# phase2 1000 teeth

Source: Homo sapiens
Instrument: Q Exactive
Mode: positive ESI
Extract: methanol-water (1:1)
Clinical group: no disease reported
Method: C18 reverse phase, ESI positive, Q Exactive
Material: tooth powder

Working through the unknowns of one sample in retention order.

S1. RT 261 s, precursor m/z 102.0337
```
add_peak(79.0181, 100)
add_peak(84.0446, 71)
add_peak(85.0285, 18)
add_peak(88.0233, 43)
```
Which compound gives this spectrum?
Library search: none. No confident formula.

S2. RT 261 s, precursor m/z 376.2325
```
add_peak(81.0701, 20) (C6H9+)
add_peak(84.0809, 8) (C5H10N+)
add_peak(95.0855, 10) (C7H11+)
add_peak(102.0914, 90) (C5H12NO+)
add_peak(113.0598, 100) (C6H9O2+)
add_peak(113.0960, 5) (C7H13O+)
add_peak(115.0755, 18) (C6H11O2+)
add_peak(123.1169, 39) (C9H15+)
add_peak(128.1073, 6) (C7H14NO+)
add_peak(143.0701, 4) (C7H11O3+)
add_peak(155.1068, 67) (C9H15O2+)
add_peak(185.0809, 11) (C9H13O4+)
add_peak(185.1172, 18) (C10H17O3+)
add_peak(187.0966, 63) (C9H15O4+)
add_peak(202.1069, 7) (C9H16NO4+)
add_peak(234.1769, 5)
add_peak(302.1959, 19) (C15H28NO5+ loss of C3H6O2)
add_peak(311.2942, 49)
add_peak(326.2695, 11)
add_peak(341.1975, 13) (C18H29O6+ loss of H2O + NH3)
add_peak(368.3526, 42)
```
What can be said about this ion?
Likely formula C18H33NO7 ([M+H]+, ion C18H34NO7+).

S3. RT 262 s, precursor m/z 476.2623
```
add_peak(99.0441, 6) (C5H7O2+)
add_peak(113.0597, 66) (C6H9O2+)
add_peak(119.0491, 50) (C8H7O+)
add_peak(123.1168, 35) (C9H15+)
add_peak(131.0489, 6) (C9H7O+)
add_peak(133.0648, 49) (C9H9O+)
add_peak(133.1011, 4) (C10H13+)
add_peak(135.0803, 18) (C9H11O+)
add_peak(143.0704, 10) (C7H11O3+)
add_peak(149.0598, 15) (C9H9O2+)
add_peak(151.1119, 7) (C10H15O+)
add_peak(155.1068, 10) (C9H15O2+)
add_peak(161.0961, 100) (C11H13O+)
add_peak(173.0961, 7) (C12H13O+)
add_peak(179.1068, 23) (C11H15O2+)
add_peak(191.1067, 31) (C12H15O2+)
add_peak(195.1377, 8) (C12H19O2+)
add_peak(209.1173, 52) (C12H17O3+)
add_peak(213.1486, 9) (C12H21O3+)
add_peak(223.1335, 8) (C13H19O3+)
add_peak(241.1436, 6) (C13H21O4+)
add_peak(276.1592, 27) (C16H22NO3+)
add_peak(279.1227, 5) (C15H19O5+)
add_peak(285.1694, 27) (C15H25O5+)
add_peak(297.1331, 10) (C15H21O6+)
add_peak(476.2654, 5) (C26H38NO7+ (precursor))
```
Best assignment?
Ion formula probably C26H38NO7+. Class: Benzene and substituted derivatives. This scan alone may not settle the call.

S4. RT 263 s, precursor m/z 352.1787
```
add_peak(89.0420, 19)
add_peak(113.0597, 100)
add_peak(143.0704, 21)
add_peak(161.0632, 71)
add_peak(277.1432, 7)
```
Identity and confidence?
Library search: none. Formula candidates: C15H30NO6S+ (score 0.71, explains 87%). If right, neutral C15H29NO6S, [M+H]+. Under C15H30NO6S+: assigned ions: 161.0632 C7H13O2S+, 143.0704 C7H11O3+, 113.0597 C6H9O2+, 89.0420 C4H9S+.

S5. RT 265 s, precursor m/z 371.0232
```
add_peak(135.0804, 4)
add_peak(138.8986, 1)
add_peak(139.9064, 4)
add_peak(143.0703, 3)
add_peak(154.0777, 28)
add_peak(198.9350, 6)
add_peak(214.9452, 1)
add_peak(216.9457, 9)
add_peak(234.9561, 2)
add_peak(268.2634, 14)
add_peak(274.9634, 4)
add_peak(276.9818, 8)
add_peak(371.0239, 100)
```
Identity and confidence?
Reads as inorganic or metal-containing ion. This scan alone may not settle the call.

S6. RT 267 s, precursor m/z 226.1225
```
add_peak(105.0335, 45) (C7H5O+ benzoyl)
add_peak(134.0600, 7) (C8H8NO+ loss of C7H8)
add_peak(148.0757, 7) (C9H10NO+ loss of C6H6)
add_peak(211.0993, 21) (C14H13NO+•)
add_peak(226.1228, 100) (C15H16NO+ (precursor))
```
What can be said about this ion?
[M+H]+ of C15H15NO, probably [4-(dimethylamino)phenyl]-phenylmethanone, CN(C)c1ccc(C(=O)c2ccccc2)cc1. Class: Benzene and substituted derivatives.
Chance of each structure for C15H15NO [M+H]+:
- 72% [4-(dimethylamino)phenyl]-phenylmethanone, CN(C)c1ccc(C(=O)c2ccccc2)cc1
- 28% not listed

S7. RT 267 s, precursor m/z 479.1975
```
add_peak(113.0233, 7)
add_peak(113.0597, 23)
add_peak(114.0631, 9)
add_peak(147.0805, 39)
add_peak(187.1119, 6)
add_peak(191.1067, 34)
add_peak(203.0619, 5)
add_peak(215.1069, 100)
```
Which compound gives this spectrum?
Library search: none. Formula candidates: C18H31N4O11+ (score 0.47, explains 94%). By mass alone: 113.0597 C6H9O2+, 113.0233 C5H5O3+.

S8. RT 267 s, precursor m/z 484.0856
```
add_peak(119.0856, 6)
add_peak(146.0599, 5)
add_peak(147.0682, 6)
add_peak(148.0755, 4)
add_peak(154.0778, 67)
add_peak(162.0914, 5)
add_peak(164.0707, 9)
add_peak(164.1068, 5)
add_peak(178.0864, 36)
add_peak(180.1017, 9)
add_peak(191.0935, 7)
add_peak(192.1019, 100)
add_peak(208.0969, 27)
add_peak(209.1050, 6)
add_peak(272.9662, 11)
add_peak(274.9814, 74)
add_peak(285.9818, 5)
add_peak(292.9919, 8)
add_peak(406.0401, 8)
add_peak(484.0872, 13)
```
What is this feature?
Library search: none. Formula candidates: C23H18NO11+ (score 0.10, explains 96%). By mass alone: 119.0856 C9H11+.

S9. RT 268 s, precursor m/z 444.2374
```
add_peak(113.0598, 8) (C6H9O2+)
add_peak(119.0856, 29) (C9H11+)
add_peak(135.0804, 13) (C9H11O+)
add_peak(143.0704, 100) (C7H11O3+)
add_peak(173.0962, 12) (C12H13O+)
add_peak(191.1067, 65) (C12H15O2+)
add_peak(277.1432, 32) (C16H21O4+)
```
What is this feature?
[M+NH4]+ of C25H30O6, probably C=C(C)C(=O)OCC(O)COc1ccc(C(C)(C)c2ccc(OCC3CO3)cc2)cc1. Class: Benzene and substituted derivatives.
Chance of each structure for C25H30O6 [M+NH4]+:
- 71% C=C(C)C(=O)OCC(O)COc1ccc(C(C)(C)c2ccc(OCC3CO3)cc2)cc1
- 29% not listed

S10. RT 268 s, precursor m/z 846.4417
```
add_peak(107.0854, 5) (C8H11+)
add_peak(119.0855, 100) (C9H11+)
add_peak(135.0803, 29) (C9H11O+)
add_peak(281.1378, 5) (C15H21O5+)
add_peak(415.2114, 16) (C24H31O6+)
```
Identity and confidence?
[2M+NH4]+ of C24H30O6; a weak lead is Dimethyldibenzylidene sorbitol, Cc1ccc(C2OC3COC(c4ccc(C)c(C)c4)OC3C(C(O)CO)O2)cc1C or something close to it. Another ion of the same compound would help confirm this.

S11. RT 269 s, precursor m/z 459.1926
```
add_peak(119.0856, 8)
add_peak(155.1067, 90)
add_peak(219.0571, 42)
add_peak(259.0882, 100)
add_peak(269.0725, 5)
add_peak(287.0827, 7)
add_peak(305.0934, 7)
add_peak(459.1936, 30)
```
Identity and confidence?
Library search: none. Formula candidates: C25H32O6P+ (score 0.50, explains 95%). Under C25H32O6P+: fragments: 305.0934 C16H18O4P+, 287.0827 C16H16O3P+, 155.1067 C9H15O2+, 119.0856 C9H11+.

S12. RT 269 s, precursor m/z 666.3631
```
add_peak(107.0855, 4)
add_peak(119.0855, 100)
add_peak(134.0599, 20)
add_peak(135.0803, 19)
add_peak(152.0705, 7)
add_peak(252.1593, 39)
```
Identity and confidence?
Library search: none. Formula candidates: C38H52NO9+ (score 0.46, explains 100%). By mass alone: 119.0855 C9H11+.

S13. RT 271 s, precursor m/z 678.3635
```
add_peak(107.0491, 8) (C7H7O+)
add_peak(135.0804, 100) (C9H11O+)
add_peak(173.0962, 8) (C12H13O+)
add_peak(209.1174, 74) (C12H17O3+)
add_peak(325.1797, 10) (C21H25O3+)
add_peak(493.2588, 50) (C30H37O6+)
```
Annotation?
[M+NH4]+ of C39H48O9; best candidate, uncertain: CC(C)(c1ccc(OCC(O)CO)cc1)c1ccc(OCC(O)COc2ccc(C(C)(C)c3ccc(OCC(O)CO)cc3)cc2)cc1. Class: Benzene and substituted derivatives.
Chance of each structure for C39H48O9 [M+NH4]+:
- 56% CC(C)(c1ccc(OCC(O)CO)cc1)c1ccc(OCC(O)COc2ccc(C(C)(C)c3ccc(OCC(O)CO)cc3)cc2)cc1
- 9% COC(O)COc1ccc(C(C)(C)c2ccc(OCC(O)COc3ccc(C(C)(C)c4ccc(OCC(O)OC)cc4)cc3)cc2)cc1
- 35% not listed

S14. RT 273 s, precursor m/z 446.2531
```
add_peak(107.0855, 9) (C8H11+)
add_peak(113.0597, 20) (C6H9O2+)
add_peak(119.0855, 100) (C9H11+)
add_peak(135.0804, 34) (C9H11O+)
```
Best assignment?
Likely formula C25H32O6 ([M+NH4]+, ion C25H36NO6+).
Chance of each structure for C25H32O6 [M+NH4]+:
- 13% Cc1ccc(C2OC(C(O)CO)C3OC(c4ccc(C)c(C)c4)OC(C)C3O2)cc1C
- 9% Cc1ccc(C2OC3COC(c4ccc(C(C)C)cc4)OC3C(C(O)CO)O2)cc1C
- 5% Cc1ccc(C2OCC3OC(c4ccc(C(C)C)cc4)OC(C(O)CO)C3O2)cc1C
- 73% not listed

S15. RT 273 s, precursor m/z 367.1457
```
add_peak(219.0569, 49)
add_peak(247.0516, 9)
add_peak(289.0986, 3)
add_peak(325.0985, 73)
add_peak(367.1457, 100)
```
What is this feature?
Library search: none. Formula candidates: C23H24ClO2+ (score 0.71, explains 100%). If right, neutral C23H23ClO2, [M+H]+. Under C23H24ClO2+: fragments: 325.0985 C20H18ClO2+, 289.0986 C17H18ClO2+, 247.0516 C14H12ClO2+, 219.0569 C13H12ClO+. Precursor loses C3H6 to 325.0985.

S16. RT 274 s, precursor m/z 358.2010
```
add_peak(133.0648, 27) (C9H9O+)
add_peak(134.0681, 18)
add_peak(135.0804, 4) (C9H11O+)
add_peak(171.1168, 5) (C13H15+)
add_peak(172.1203, 7)
add_peak(191.1067, 100) (C12H15O2+)
add_peak(358.2012, 9) (C21H28NO4+ (precursor))
```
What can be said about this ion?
[M+NH4]+ of C21H24O4, probably Bisphenol A diglycidyl ether, CC(C)(c1ccc(OCC2CO2)cc1)c1ccc(OCC2CO2)cc1. Class: Benzene and substituted derivatives. This scan alone may not settle the call.
Chance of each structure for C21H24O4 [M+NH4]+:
- 73% Bisphenol A diglycidyl ether, CC(C)(c1ccc(OCC2CO2)cc1)c1ccc(OCC2CO2)cc1
- 27% not listed

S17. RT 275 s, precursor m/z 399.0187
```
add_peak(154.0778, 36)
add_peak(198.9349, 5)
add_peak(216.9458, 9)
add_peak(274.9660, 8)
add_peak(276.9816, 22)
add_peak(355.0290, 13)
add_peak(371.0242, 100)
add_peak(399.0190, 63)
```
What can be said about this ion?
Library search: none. No confident formula. Precursor loses CO to 371.0242, CO2 to 355.0290.

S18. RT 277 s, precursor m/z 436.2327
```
add_peak(139.0754, 7) (C8H11O2+)
add_peak(167.0704, 19) (C9H11O3+)
add_peak(318.1336, 100) (C17H20NO5+)
add_peak(436.2332, 38) (C23H34NO7+ (precursor))
```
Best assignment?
Ion formula probably C23H34NO7+.

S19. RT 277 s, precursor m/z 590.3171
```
add_peak(89.0598, 20) (C4H9O2+)
add_peak(109.0648, 9) (C7H9O+)
add_peak(113.0597, 89) (C6H9O2+)
add_peak(133.0859, 22) (C6H13O3+)
add_peak(135.0804, 9) (C9H11O+)
add_peak(143.0704, 9) (C7H11O3+)
add_peak(149.0961, 11) (C10H13O+)
add_peak(173.0965, 13) (C12H13O+)
add_peak(177.0911, 44) (C11H13O2+)
add_peak(179.1068, 17) (C11H15O2+)
add_peak(195.1014, 6) (C11H15O3+)
add_peak(205.0863, 5) (C12H13O3+)
add_peak(221.1172, 7) (C13H17O3+)
add_peak(239.1279, 59) (C13H19O4+)
add_peak(249.1125, 4) (C14H17O4+)
add_peak(267.1227, 100) (C14H19O5+)
add_peak(311.1492, 5) (C16H23O6+)
add_peak(327.1800, 22) (C17H27O6+)
add_peak(355.1755, 35) (C18H27O7+)
add_peak(399.2010, 10) (C20H31O8+)
add_peak(573.2914, 6) (C28H45O12+ loss of NH3)
```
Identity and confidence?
Likely formula C28H44O12 ([M+NH4]+, ion C28H48NO12+).
